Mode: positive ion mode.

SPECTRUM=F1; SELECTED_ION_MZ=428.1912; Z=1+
[287.128]=440 "C17H19O4+"
[301.144]=378 "C18H21O4+"
[315.123]=444 "C18H19O5+"
[329.138]=391 "C19H21O5+ (CH9NO4 lost)"
[333.133]=585 "C18H21O6+ (C2H9NO3 lost)"
[347.149]=656 "C19H23O6+ (CH7NO3 lost)"
[361.128]=465 "C19H21O7+ (CH9NO2 lost)"
[365.160]=527 "C19H25O7+ (CH5NO2 lost)"
[375.141]=562
[375.184]=491
[379.137]=605
[393.150]=1000
[393.193]=484
[411.162]=460
Result: Ion C20H30NO9+, likely [M+NH4]+ of C20H26O9; structure open. (p = 0.96). Observed at 5.9 min.

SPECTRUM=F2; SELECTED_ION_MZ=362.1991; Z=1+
[110.060]=130 "C6H8NO+"
[207.101]=114
[235.096]=127
[249.113]=134
[253.107]=113
[263.092]=96
[267.123]=154
[280.192]=105 "C16H26NO3+ (CH6O2S lost)"
[295.118]=163
[298.201]=1000 "C16H28NO4+ (CH4OS lost)"
[313.128]=182
[344.189]=103 "C17H30NO4S+ (H2O lost)"
[345.174]=93 "C17H29O5S+ (NH3 lost)"
[362.197]=357 "C17H32NO5S+ precursor"
Result: Tentative composition C17H32NO5S+. Another ion of the same compound would help confirm this. (p = 0.62). Observed at 6.2 min.

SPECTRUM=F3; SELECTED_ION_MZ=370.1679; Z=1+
[84.045]=683 "C4H6NO+"
[94.066]=182 "C6H8N+"
[109.065]=126 "C7H9O+"
[127.076]=156 "C7H11O2+"
[128.053]=1000 "C6H10NS+"
[184.079]=138 "C9H14NOS+"
[275.128]=111 "C16H19O4+ (C2H9NOS lost)"
[289.144]=143 "C17H21O4+ (CH7NOS lost)"
[307.154]=139 "C17H23O5+ (CH5NS lost)"
[317.138]=128
[321.134]=139
[335.149]=278
[353.160]=201
[370.165]=130 "C18H28NO5S+ precursor"
Result: Ion C18H28NO5S+, likely [M+H]+ of C18H27NO5S; structure open. This scan alone may not settle the call. (p = 0.77). Observed at 6.3 min.

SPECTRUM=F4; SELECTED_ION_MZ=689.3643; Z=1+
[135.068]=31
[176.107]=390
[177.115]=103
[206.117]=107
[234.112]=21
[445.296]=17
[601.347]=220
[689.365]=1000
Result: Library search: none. Formula candidates: C36H53N2O11+ 0.21. Observed at 6.4 min.

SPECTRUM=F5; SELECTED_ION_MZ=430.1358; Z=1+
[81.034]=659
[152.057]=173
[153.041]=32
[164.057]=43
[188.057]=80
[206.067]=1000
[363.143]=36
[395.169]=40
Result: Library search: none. No formula scored well. Low-mass fragments fit 81.034 C5H5O+. Observed at 6.5 min.

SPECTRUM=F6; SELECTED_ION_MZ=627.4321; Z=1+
[96.081]=127 "C6H10N+"
[114.092]=1000 "C6H12NO+"
[129.091]=84 "C7H13O2+"
[209.165]=129 "C12H21N2O+"
[228.160]=170 "C12H22NO3+"
[242.175]=630 "C13H24NO3+"
[259.202]=164 "C13H27N2O3+"
[341.246]=108 "C21H31N3O+•"
[355.259]=352 "C19H35N2O4+"
[372.287]=136 "C19H38N3O4+"
[467.359]=87
[468.343]=284 "C25H46N3O5+"
[595.405]=84
[627.433]=530 "C32H59N4O8+ precursor"
Result: Tentatively COC(=O)CCCCCNC(=O)CCCCCNC(=O)CCCCCNC(=O)CCCCCNC(=O)CCCCC(=O)OC (C32H58N4O8, [M+H]+). Likely class: Fatty Acyls. (p = 0.56). Observed at 6.6 min.
Candidates for C32H58N4O8 [M+H]+, with the chance of each: COC(=O)CCCCCNC(=O)CCCCCNC(=O)CCCCCNC(=O)CCCCCNC(=O)CCCCC(=O)OC, p=56%; not listed, p=44%

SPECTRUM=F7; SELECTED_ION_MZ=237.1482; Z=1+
[100.076]=166
[119.086]=74 "C9H11+"
[135.081]=89 "C9H11O+"
[149.096]=90 "C10H13O+ (C4H8O2 lost)"
[159.117]=233 "C12H15+ (C2H6O3 lost)"
[163.039]=76
[163.075]=106 "C10H11O2+ (C4H10O lost)"
[177.091]=168 "C11H13O2+ (C3H8O lost)"
[177.126]=94
[181.086]=122 "C10H13O3+ (C4H8 lost)"
[191.107]=90 "C12H15O2+ (C2H6O lost)"
[205.135]=205
[219.138]=142 "C14H19O2+ (H2O lost)"
[237.148]=1000 "C14H21O3+ precursor"
Result: Ion C14H21O3+, likely [M+H]+ of C14H20O3; structure open. (p = 0.83). Observed at 6.6 min.

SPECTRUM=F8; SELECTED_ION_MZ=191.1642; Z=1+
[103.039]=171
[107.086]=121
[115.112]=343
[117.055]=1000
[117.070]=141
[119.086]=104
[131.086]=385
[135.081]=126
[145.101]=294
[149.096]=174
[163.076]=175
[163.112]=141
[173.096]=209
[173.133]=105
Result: Tentative composition C10H23O3+. Some main peaks are unassigned, so the spectrum may be mixed. Observed at 6.8 min.

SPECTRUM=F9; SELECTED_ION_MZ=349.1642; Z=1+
[119.086]=185 "C9H11+"
[173.096]=190 "C12H13O+"
[183.117]=175 "C14H15+"
[199.112]=175 "C14H15O+"
[243.136]=211
[257.130]=700
[271.133]=175 "C17H19O3+ (C2H6O3 lost)"
[285.123]=672
[285.155]=220
[303.159]=232 "C18H23O4+ (CH2O2 lost)"
[317.147]=365
[331.153]=315
[331.190]=304
[349.164]=1000 "C19H25O6+ precursor"
Result: Ion C19H25O6+, likely [M+H]+ of C19H24O6; structure open. (p = 0.77). Observed at 6.9 min.

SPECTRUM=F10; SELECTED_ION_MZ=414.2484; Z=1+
[83.050]=353 "C5H7O+"
[95.050]=377 "C6H7O+"
[109.065]=332 "C7H9O+"
[125.060]=402 "C7H9O2+"
[143.070]=413 "C7H11O3+"
[165.091]=696 "C10H13O2+"
[183.102]=1000 "C10H15O3+"
[201.112]=341 "C10H17O4+"
[214.143]=296 "C11H20NO3+"
[301.144]=323 "C18H21O4+"
[319.154]=354 "C18H23O5+ (C3H13NO2 lost)"
[347.149]=349
[365.160]=379
[379.175]=561
Result: Ion C21H36NO7+, likely [M+H]+ of C21H35NO7; structure open. (p = 0.86). Observed at 6.9 min.

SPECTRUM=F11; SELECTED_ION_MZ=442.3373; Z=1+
[115.076]=99 "C6H11O2+"
[117.091]=1000 "C6H13O2+"
[175.133]=397 "C9H19O3+"
[233.175]=139 "C12H25O4+"
[251.185]=57
[315.123]=47
[329.138]=46
[347.149]=58
[375.143]=62
[379.176]=47
[393.151]=83
[407.163]=79
[407.209]=41
[425.311]=107 "C21H45O8+ (NH3 lost)"
Result: Likely PPG (7), CC(O)COC(C)COC(C)COC(C)COC(C)COC(C)COC(C)CO (C21H44O8, [M+NH4]+). Likely class: Organooxygen compounds. (p = 0.71). Observed at 7.0 min.
Candidates for C21H44O8 [M+NH4]+, with the chance of each: PPG (7), CC(O)COC(C)COC(C)COC(C)COC(C)COC(C)COC(C)CO, p=71%; CC(O)COCC(C)OCC(C)OCC(C)OCC(C)OCC(C)OCC(C)O, p=4%; not listed, p=25%

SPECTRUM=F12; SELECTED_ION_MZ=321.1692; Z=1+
[107.086]=194 "C8H11+"
[126.022]=424
[159.116]=161 "C12H15+"
[173.097]=161 "C12H13O+"
[215.107]=178 "C14H15O2+"
[243.137]=303
[257.154]=164 "C17H21O2+ (CH2O2 + H2O lost)"
[261.149]=271 "C16H21O3+ (C2H4O2 lost)"
[275.164]=179 "C17H23O3+ (CH2O2 lost)"
[285.149]=168 "C18H21O3+ (2 H2O lost)"
[289.109]=212
[289.144]=185 "C17H21O4+ (CH4O lost)"
[303.159]=437 "C18H23O4+ (H2O lost)"
[321.169]=1000 "C18H25O5+ precursor"
Result: Ion C18H25O5+, likely [M+H]+ of C18H24O5; structure open. (p = 0.80). Observed at 7.2 min.

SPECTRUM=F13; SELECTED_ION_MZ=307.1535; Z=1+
[119.086]=252 "C9H11+"
[135.081]=248 "C9H11O+"
[136.076]=271
[149.096]=338 "C10H13O+"
[159.117]=298 "C12H15+"
[173.096]=272 "C12H13O+"
[187.112]=280 "C13H15O+"
[215.106]=246
[229.122]=418 "C15H17O2+ (C2H6O3 lost)"
[247.133]=412 "C15H19O3+ (C2H4O2 lost)"
[275.136]=574
[289.144]=471 "C17H21O4+ (H2O lost)"
[289.180]=539
[307.153]=1000 "C17H23O5+ precursor"
Result: Ion C17H23O5+, likely [M+H]+ of C17H22O5; structure open. (p = 0.74). Observed at 7.2 min.
Candidates for C17H22O5 [M+H]+, with the chance of each: Tenulin, CC1CC2OC(=O)C3(C)C2C(OC3(C)O)C2(C)C(=O)C=CC12, p=12%; not listed, p=88%

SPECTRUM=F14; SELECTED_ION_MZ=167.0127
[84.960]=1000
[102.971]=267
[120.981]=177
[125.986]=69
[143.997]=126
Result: Likely inorganic or metal-containing ion. (p = 0.80). Observed at 7.3 min.

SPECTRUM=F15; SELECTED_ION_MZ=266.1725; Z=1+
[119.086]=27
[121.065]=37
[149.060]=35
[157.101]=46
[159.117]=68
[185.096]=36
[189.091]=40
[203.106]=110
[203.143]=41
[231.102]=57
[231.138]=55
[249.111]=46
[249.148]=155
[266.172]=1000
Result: The ion is C13H25NNaO3+. Another ion of the same compound would help confirm this. Observed at 7.3 min.

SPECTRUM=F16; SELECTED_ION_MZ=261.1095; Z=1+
[105.070]=23 "C8H9+"
[119.085]=28 "C9H11+"
[133.101]=145 "C10H13+"
[151.112]=39 "C10H15O+"
[161.096]=63 "C11H13O+"
[173.096]=28 "C12H13O+ (CH5NaO3 lost)"
[179.107]=128 "C11H15O2+ (C2H3NaO2 lost)"
[187.112]=27 "C13H15O+ (H3NaO3 lost)"
[201.091]=35 "C13H13O2+ (H5NaO2 lost)"
[201.127]=31
[211.133]=44
[243.101]=36
[243.138]=24
[261.110]=1000 "C13H18NaO4+ precursor"
Result: Ion C13H18NaO4+, likely [M+Na]+ of C13H18O4; structure open. (p = 0.89). Observed at 7.5 min.

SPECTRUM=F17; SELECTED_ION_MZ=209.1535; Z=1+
[84.960]=1000
[93.070]=426 "C7H9+"
[107.086]=398 "C8H11+"
[121.101]=347 "C9H13+ (C4H8O2 lost)"
[131.086]=301 "C10H11+ (C3H10O2 lost)"
[133.101]=548 "C10H13+ (C3H8O2 lost)"
[135.080]=326 "C9H11O+ (C4H10O lost)"
[143.997]=371
[149.096]=642 "C10H13O+ (C3H8O lost)"
[149.132]=941 "C11H17+ (C2H4O2 lost)"
[173.132]=349 "C13H17+ (2 H2O lost)"
[177.091]=518
[191.143]=595 "C13H19O+ (H2O lost)"
[209.153]=972 "C13H21O2+ precursor"
Result: The ion is C13H21O2+. (p = 1.00). Observed at 7.6 min.

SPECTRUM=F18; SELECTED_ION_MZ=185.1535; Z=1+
[81.070]=290 "C6H9+"
[84.960]=809
[85.065]=442 "C5H9O+"
[93.070]=365 "C7H9+ (C4H12O2 lost)"
[95.086]=658 "C7H11+ (C4H10O2 lost)"
[107.086]=346 "C8H11+ (C3H10O2 lost)"
[109.101]=1000 "C8H13+ (C3H8O2 lost)"
[121.101]=224 "C9H13+ (C2H8O2 lost)"
[123.117]=230 "C9H15+ (C2H6O2 lost)"
[143.997]=210
[149.132]=477 "C11H17+ (2 H2O lost)"
[162.007]=203
[167.143]=562 "C11H19O+ (H2O lost)"
[185.153]=566 "C11H21O2+ precursor"
Result: Ion C11H21O2+, likely [M+H]+ of C11H20O2; structure open. (p = 0.90). Observed at 7.7 min.

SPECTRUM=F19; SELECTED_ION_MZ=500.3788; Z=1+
[95.050]=34
[99.081]=61 "C6H11O+"
[101.097]=33
[115.076]=102 "C6H11O2+"
[117.091]=1000 "C6H13O2+"
[131.070]=33
[175.133]=433 "C9H19O3+"
[233.174]=155 "C12H25O4+"
[251.185]=30
[291.218]=31
[447.347]=48
[483.356]=67
Result: Likely PPG (8), CC(O)COC(C)COC(C)COC(C)COC(C)COC(C)COC(C)COC(C)CO (C24H50O9, [M+NH4]+). Likely class: Organooxygen compounds. (p = 0.75). Observed at 7.7 min.
Candidates for C24H50O9 [M+NH4]+, with the chance of each: PPG (8), CC(O)COC(C)COC(C)COC(C)COC(C)COC(C)COC(C)COC(C)CO, p=75%; OCCCOCCCOCCCOCCCOCCCOCCCOCCCOCCCO, p=5%; CC(O)COC(C)COC(C)COC(C)COCC(C)OCC(C)OCC(C)OCC(C)O, p=4%; not listed, p=16%

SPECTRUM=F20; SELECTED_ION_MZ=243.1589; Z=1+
[81.070]=164 "C6H9+"
[95.086]=273 "C7H11+"
[105.070]=166 "C8H9+"
[119.086]=198 "C9H11+"
[123.081]=175 "C8H11O+"
[133.101]=190 "C10H13+"
[137.132]=141 "C10H17+"
[147.117]=108 "C11H15+ (C2H8O4 lost)"
[161.132]=809 "C12H17+ (CH6O4 lost)"
[171.117]=186 "C13H15+ (H8O4 lost)"
[179.143]=445 "C12H19O+ (CH2O2 + H2O lost)"
[189.127]=281 "C13H17O+ (3 H2O lost)"
[207.138]=143 "C13H19O2+ (2 H2O lost)"
[243.159]=1000 "C13H23O4+ precursor"
Result: Ion C13H23O4+, likely [M+H]+ of C13H22O4; structure open. Likely class: Fatty Acyls. (p = 0.97). Observed at 7.8 min.

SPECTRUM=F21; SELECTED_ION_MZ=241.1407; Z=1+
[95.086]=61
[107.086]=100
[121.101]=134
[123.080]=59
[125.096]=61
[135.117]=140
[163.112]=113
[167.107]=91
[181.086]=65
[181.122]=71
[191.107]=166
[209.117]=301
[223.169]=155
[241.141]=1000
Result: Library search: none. No formula scored well. Observed at 7.9 min.

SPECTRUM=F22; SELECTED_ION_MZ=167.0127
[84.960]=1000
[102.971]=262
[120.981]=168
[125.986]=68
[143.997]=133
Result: Likely inorganic or metal-containing ion. (p = 0.80). Observed at 7.9 min.

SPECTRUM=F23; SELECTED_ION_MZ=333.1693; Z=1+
[109.065]=198 "C7H9O+"
[119.085]=216 "C9H11+"
[157.101]=228 "C12H13+"
[185.133]=204 "C14H17+"
[213.128]=269 "C15H17O+"
[255.137]=224
[273.149]=213 "C17H21O3+ (C2H4O2 lost)"
[273.182]=212
[283.169]=449
[287.164]=251 "C18H23O3+ (CH2O2 lost)"
[301.180]=509
[315.159]=360 "C19H23O4+ (H2O lost)"
[315.196]=267
[333.169]=1000 "C19H25O5+ precursor"
Result: The ion is C19H25O5+. (p = 1.00). Observed at 8.0 min.

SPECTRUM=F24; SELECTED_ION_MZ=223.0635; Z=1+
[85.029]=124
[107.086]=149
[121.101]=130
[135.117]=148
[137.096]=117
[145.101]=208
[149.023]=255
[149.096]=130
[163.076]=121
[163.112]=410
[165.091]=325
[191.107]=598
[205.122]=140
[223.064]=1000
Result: Reads as calcium adduct ion (CaC10H15O3+). This scan alone may not settle the call. (p = 0.78). Observed at 8.0 min.

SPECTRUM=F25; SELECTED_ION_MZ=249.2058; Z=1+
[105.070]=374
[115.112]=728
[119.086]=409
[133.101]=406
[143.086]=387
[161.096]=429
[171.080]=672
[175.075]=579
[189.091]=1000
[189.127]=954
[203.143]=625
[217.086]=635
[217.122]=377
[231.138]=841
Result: The ion is C13H29O4+. This scan alone may not settle the call. Some main peaks are unassigned, so the spectrum may be mixed. Observed at 8.1 min.

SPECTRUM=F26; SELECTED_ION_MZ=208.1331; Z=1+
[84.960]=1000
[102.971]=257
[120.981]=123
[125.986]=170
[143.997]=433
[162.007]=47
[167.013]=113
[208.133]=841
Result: Tentative composition C12H18NO2+. The call may need more than this one scan. Some main peaks are unassigned, so the spectrum may be mixed. Observed at 8.1 min.

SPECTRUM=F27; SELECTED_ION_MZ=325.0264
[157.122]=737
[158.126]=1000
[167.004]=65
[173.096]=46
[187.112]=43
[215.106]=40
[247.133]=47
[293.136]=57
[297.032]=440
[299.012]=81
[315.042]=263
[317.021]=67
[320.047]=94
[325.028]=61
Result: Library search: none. No formula scored well. Neutral losses: CO to 297.032. Observed at 8.1 min.

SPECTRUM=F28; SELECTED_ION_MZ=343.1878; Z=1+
[83.086]=491 "C6H11+"
[89.060]=135 "C4H9O2+"
[98.985]=969 "H4O4P+"
[101.097]=527 "C6H13O+"
[125.000]=315 "C2H6O4P+"
[142.123]=48
[143.010]=879 "C2H8O5P+"
[145.122]=35
[169.026]=77 "C4H10O5P+"
[187.037]=105 "C4H12O6P+"
[199.073]=305 "C6H16O5P+"
[243.099]=1000 "C8H20O6P+"
[299.162]=42 "C12H28O6P+ (C2H4O lost)"
[343.189]=165 "C14H32O7P+ precursor"
Result: Tentatively bis(2-butoxyethyl) 2-hydroxyethyl phosphate, CCCCOCCOP(=O)(OCCO)OCCOCCCC (C14H31O7P, [M+H]+). Likely class: Organic phosphoric acids and derivatives. (p = 0.63). Observed at 8.2 min.
Candidates for C14H31O7P [M+H]+, with the chance of each: bis(2-butoxyethyl) 2-hydroxyethyl phosphate, CCCCOCCOP(=O)(OCCO)OCCOCCCC, p=63%; CCCCOCCOCCOP(=O)(O)OCCOCCCC (in silico), p=5%; not listed, p=32%

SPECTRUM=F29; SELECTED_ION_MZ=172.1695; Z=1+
[116.107]=184 "C6H14NO+ (C4H8 lost)"
[130.159]=189 "C8H20N+ (C2H2O lost)"
[172.170]=1000 "C10H22NO+ precursor"
Result: Ion C10H22NO+, likely [M+H]+ of C10H21NO; structure open. Likely class: Carboxylic acids and derivatives. (p = 0.99). Observed at 8.3 min.
Candidates for C10H21NO [M+H]+, with the chance of each: N,N-Dibutylacetamide, CCCCN(CCCC)C(C)=O, p=39%; not listed, p=61%

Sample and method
Acquired on: Q Exactive
Preparation in this study: Solid-phase extraction (PPL) of seawater DOM; 2D-LC with first-dimension fractionation, then reversed-phase LC-MS/MS on Q Exactive, acidic and basic conditions.
Study design: Marine dissolved organic matter from surface seawater at a pier was analysed by two-dimensional LC-MS/MS. Fractions from the first-dimension separation and pooled samples were measured, with blanks for background.
Run type: pooled QC
Method: acidic mobile phase
Dataset: 2D-DOM I
Repository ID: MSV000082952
